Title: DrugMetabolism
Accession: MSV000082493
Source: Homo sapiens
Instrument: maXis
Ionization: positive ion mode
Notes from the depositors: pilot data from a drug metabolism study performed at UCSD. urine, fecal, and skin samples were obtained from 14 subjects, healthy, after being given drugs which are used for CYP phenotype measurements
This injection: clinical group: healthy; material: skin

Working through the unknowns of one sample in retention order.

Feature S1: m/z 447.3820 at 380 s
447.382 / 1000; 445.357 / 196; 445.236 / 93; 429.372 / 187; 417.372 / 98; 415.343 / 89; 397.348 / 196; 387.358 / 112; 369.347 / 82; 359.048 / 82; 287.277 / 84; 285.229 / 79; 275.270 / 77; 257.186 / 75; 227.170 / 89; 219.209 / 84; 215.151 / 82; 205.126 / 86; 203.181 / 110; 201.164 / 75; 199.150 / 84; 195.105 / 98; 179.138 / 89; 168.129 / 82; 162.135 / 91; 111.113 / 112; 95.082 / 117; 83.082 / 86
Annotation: Ion formula probably C29H51O3+.

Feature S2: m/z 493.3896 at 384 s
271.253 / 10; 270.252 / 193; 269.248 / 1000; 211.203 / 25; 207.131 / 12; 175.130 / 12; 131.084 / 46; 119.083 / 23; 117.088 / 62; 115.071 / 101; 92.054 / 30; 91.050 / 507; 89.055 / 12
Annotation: Ion formula probably C30H53O5+. Estimated probability 0.76.
Peak formulas, by exact mass: m/z 131.084 C10H11+; m/z 269.248 C17H33O2+

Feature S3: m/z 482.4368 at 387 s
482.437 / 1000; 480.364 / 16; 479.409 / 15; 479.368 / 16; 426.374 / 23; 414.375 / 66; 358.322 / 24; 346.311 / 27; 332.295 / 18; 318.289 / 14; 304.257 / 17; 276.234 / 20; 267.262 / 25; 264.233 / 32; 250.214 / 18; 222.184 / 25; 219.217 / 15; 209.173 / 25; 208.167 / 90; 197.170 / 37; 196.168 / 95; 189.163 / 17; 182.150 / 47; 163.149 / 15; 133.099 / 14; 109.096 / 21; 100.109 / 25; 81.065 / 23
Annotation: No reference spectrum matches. Ranked ion formulas (unconfirmed): C33H56NO+ (63% of fragment height). The first would be C33H55NO as [M+H]+. Under C33H56NO+: assigned ions: 426.374 C29H48NO+, 414.375 C28H48NO+, 346.311 C23H40NO+, 332.295 C22H38NO+, 276.234 C18H30NO+, 264.233 C17H30NO+, 250.214 C16H28NO+, 222.184 C14H24NO+, 208.167 C13H22NO+, 196.168 C12H22NO+, 189.163 C14H21+, 163.149 C12H19+, 133.099 C10H13+. Precursor loses C4H8 to 426.374, C5H8 to 414.375.

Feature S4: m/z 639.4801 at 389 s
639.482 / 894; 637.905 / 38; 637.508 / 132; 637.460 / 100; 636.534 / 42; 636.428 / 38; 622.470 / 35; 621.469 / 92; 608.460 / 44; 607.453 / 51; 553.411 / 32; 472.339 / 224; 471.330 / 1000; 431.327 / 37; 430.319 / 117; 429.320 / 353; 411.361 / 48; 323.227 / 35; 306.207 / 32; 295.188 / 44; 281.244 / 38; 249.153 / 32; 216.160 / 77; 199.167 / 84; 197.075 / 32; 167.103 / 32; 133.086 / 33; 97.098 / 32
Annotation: Ion formula probably C32H67N2O10+. Another ion of the same compound would help confirm this. Estimated probability 0.53.
Peak formulas, by exact mass: m/z 199.167 C12H23O2+; m/z 216.160 C11H22NO3+; m/z 295.188 C17H27O4+; m/z 471.330 C21H47N2O9+; m/z 607.453 C31H63N2O9+; m/z 621.469 C32H65N2O9+; m/z 639.482 C32H67N2O10+ (precursor)

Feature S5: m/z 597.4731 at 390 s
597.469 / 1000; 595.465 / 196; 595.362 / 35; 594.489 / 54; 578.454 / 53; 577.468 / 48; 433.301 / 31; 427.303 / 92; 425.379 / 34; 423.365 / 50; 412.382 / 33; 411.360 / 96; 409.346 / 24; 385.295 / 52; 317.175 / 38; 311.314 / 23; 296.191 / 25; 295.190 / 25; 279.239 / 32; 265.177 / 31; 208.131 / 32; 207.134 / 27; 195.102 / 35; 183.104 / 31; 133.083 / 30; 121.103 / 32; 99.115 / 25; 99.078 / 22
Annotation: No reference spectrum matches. No formula scored well. Precursor loses HF to 577.468. Small ions: 99.115 C7H15+.

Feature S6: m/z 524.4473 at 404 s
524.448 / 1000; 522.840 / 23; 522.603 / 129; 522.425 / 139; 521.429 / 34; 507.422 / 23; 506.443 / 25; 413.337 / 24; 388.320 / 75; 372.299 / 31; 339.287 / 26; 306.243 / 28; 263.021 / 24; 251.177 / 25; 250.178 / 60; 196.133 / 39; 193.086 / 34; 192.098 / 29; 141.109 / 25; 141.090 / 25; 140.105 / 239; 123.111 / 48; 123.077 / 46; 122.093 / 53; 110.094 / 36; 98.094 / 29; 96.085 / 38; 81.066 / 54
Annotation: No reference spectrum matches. No formula scored well. Small ions: 98.094 C6H12N+.

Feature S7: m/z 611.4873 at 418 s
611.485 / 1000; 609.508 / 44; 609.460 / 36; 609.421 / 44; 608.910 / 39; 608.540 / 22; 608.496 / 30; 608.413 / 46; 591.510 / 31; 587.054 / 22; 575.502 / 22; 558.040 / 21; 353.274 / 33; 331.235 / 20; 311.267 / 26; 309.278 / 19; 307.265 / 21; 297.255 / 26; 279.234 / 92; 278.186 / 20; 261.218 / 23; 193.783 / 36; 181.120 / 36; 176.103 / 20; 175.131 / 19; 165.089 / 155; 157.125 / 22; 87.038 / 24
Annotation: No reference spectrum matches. No formula scored well.

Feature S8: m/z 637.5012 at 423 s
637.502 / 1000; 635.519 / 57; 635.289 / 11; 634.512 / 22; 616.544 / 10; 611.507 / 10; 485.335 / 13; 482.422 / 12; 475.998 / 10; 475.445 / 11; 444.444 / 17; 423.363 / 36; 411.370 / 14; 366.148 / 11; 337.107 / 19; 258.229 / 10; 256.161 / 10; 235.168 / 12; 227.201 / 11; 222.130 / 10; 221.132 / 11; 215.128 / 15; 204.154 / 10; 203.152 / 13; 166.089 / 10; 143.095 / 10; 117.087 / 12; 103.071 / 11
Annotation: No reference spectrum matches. No formula scored well. Precursor loses C6H10O5 to 475.445.
